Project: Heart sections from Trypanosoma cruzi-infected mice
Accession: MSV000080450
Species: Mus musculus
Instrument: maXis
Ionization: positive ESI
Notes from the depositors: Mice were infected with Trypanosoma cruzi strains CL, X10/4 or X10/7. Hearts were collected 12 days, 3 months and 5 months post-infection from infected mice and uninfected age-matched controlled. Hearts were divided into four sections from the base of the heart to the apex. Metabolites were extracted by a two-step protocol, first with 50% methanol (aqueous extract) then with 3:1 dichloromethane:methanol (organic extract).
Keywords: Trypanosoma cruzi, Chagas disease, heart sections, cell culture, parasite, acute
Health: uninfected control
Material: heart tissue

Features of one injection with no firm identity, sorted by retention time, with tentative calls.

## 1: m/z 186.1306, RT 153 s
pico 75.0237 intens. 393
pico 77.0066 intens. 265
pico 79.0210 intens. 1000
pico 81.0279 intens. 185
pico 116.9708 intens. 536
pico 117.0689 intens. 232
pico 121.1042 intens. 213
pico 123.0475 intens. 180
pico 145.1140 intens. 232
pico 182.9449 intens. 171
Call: No annotation.

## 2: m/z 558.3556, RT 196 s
pico 79.0541 intens. 241 (C6H7+)
pico 81.0707 intens. 259 (C6H9+)
pico 83.0843 intens. 164 (C6H11+)
pico 91.0535 intens. 381 (C7H7+)
pico 93.0690 intens. 392 (C7H9+)
pico 95.0855 intens. 244 (C7H11+)
pico 109.1032 intens. 169
pico 117.0683 intens. 158
pico 417.3378 intens. 1000
pico 418.3406 intens. 376
Call: Tentative composition C29H53NO7P+. Likely class: Glycerophospholipids. Estimated probability 0.58.

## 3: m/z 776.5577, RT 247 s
pico 79.0539 intens. 127 (C6H7+)
pico 81.0695 intens. 86 (C6H9+)
pico 86.0960 intens. 203 (C5H12N+)
pico 91.0538 intens. 69 (C7H7+)
pico 93.0689 intens. 89 (C7H9+)
pico 124.9989 intens. 182
pico 184.0731 intens. 1000
pico 185.0762 intens. 64
pico 385.2732 intens. 211 (C25H37O3+)
pico 392.2930 intens. 64
Call: Tentative composition C45H79NO7P+. Likely class: Glycerophospholipids. Estimated probability 0.85.

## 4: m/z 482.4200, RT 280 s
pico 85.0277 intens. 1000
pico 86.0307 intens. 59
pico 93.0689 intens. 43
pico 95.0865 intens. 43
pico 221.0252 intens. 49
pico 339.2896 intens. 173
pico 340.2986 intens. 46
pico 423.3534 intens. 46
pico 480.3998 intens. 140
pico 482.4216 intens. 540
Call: Candidate ion formulas, none certain: C29H56NO4+, score 0.53. Assuming C29H56NO4+: main product ions: 339.2896 C21H39O3+, 93.0689 C7H9+, 85.0277 C4H5O2+.

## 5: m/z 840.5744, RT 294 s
pico 86.0962 intens. 183 (C5H12N+)
pico 124.9994 intens. 131
pico 184.0732 intens. 1000
pico 185.0762 intens. 54
Call: Tentatively the lipid PS 40:4 (C46H82NO10P, [M+H]+). The call may need more than this one scan. Estimated probability 0.52.

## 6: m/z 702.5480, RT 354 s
pico 81.0670 intens. 469
pico 83.0848 intens. 259 (C6H11+)
pico 86.0968 intens. 447 (C5H12N+)
pico 93.0682 intens. 250
pico 121.1000 intens. 230 (C9H13+)
pico 184.0735 intens. 1000
pico 266.2831 intens. 248 (C18H36N+)
pico 313.2807 intens. 237
pico 339.2871 intens. 487 (C21H39O3+)
pico 364.2663 intens. 237
Call: Composition C39H77NO7P+; not identified further. Likely class: Glycerophospholipids. A better scan would help confirm this. Estimated probability 0.95.

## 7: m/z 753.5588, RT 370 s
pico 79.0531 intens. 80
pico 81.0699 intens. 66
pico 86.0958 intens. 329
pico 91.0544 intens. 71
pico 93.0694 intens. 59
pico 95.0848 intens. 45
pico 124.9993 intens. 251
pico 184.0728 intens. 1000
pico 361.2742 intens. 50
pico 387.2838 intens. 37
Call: Fragments with one fitting formula: 93.0694 C7H9+, 91.0544 C7H7+, 86.0958 C5H12N+, 81.0699 C6H9+.

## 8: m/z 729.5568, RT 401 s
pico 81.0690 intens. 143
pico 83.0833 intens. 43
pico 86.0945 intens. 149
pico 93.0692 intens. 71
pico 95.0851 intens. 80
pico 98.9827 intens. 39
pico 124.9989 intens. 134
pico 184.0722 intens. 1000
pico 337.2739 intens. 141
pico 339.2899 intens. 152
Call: Tentative composition C41H79NO7P+. What was isolated is the M+1 isotope of that ion. Estimated probability 0.59.

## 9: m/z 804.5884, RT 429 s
pico 79.0541 intens. 31
pico 86.0961 intens. 200 (C5H12N+)
pico 95.0853 intens. 23
pico 104.1069 intens. 24
pico 124.9993 intens. 148
pico 184.0733 intens. 1000
pico 185.0772 intens. 50
pico 385.2733 intens. 33
Call: Tentative composition C47H83NO7P+. Estimated probability 0.58.

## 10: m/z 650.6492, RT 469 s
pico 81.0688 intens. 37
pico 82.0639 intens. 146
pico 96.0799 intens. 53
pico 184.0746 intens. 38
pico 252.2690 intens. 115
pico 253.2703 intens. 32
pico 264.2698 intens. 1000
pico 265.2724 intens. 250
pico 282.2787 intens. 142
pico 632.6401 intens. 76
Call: Tentative composition C42H84NO3+. A better scan would help confirm this.

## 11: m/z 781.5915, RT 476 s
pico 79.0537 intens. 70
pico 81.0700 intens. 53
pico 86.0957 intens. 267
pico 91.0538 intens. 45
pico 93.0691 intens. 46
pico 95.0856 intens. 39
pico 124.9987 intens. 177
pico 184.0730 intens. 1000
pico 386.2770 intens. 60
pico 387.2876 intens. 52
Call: Tentative composition C45H83NO7P+. What was isolated is the M+1 isotope of that ion. Estimated probability 0.63.

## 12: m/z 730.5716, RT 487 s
pico 81.0704 intens. 245 (C6H9+)
pico 83.0845 intens. 142 (C6H11+)
pico 86.0949 intens. 295
pico 93.0683 intens. 107
pico 95.0849 intens. 118 (C7H11+)
pico 121.0995 intens. 130
pico 124.9984 intens. 109
pico 184.0724 intens. 1000
pico 337.2719 intens. 177 (C21H37O3+)
pico 339.2905 intens. 146
Call: Tentative composition C41H81NO7P+. Likely class: Glycerophospholipids. Estimated probability 0.74.

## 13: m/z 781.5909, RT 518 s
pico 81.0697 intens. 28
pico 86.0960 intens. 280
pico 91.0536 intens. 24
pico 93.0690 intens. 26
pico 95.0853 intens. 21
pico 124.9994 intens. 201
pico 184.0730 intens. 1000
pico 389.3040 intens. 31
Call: Tentative composition C45H83NO7P+. What was isolated is the M+1 isotope of that ion. Estimated probability 0.71.

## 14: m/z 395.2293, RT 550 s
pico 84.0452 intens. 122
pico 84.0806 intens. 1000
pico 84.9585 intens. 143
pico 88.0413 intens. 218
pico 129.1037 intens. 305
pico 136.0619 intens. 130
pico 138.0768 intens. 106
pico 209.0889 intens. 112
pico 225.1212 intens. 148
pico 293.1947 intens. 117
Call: Fragments with one fitting formula: 84.0806 C5H10N+, 84.0452 C4H6NO+. Commonly read as 84.0806 (lysine or pipecolate immonium), though other structures fit.

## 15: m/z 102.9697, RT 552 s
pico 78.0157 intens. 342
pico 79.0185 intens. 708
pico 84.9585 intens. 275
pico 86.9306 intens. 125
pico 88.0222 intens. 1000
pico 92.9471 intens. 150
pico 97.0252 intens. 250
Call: Precursor loses H2O to 84.9585.
